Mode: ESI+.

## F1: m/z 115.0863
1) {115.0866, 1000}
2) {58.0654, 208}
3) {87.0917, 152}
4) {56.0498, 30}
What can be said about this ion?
C5H11N2O+; most likely C5H10N2O as [M+H]+. No structure assigned. RT = 6.0 min.
Chance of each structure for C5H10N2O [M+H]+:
- 1,3-Dimethyl-2-imidazolidinone, CN1CCN(C)C1=O (34%)
- 1-methylpiperazin-2-one, CN1CCNCC1=O (7%)
- none of these (59%)
Peak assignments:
- m/z 56.0498 C3H6N+ (C2H5NO lost)
- m/z 58.0654 C3H8N+ (C2H3NO lost)
- m/z 87.0917 C4H11N2+ (CO lost)
- m/z 115.0866 C5H11N2O+ precursor

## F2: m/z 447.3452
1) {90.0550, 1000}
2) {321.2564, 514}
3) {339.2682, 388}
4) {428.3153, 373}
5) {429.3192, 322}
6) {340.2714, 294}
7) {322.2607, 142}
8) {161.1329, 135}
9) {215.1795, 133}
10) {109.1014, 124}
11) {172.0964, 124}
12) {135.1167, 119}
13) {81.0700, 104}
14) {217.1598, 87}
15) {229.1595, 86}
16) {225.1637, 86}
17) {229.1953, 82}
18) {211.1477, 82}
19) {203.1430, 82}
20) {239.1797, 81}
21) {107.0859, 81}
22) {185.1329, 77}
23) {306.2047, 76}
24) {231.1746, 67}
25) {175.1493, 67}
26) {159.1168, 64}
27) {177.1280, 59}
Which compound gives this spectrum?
Ion formula probably C28H47O4+. This scan alone may not settle the call. Much of the strong signal is not assigned to this ion. RT = 6.0 min

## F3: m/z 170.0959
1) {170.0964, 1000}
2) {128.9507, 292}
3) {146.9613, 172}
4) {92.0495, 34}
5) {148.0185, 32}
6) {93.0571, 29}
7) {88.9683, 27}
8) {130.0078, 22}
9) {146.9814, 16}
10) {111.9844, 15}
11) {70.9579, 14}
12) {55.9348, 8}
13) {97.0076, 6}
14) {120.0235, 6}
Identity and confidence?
Ion formula probably C12H12N+. RT = 6.0 min

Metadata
Species: Panthera leo
MS platform: Q Exactive
Extract: 50% methanol
Material: feces
Method: LC-MS/MS, Q Exactive, DDA
Project: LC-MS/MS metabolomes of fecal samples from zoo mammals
Keywords: Feces
Repository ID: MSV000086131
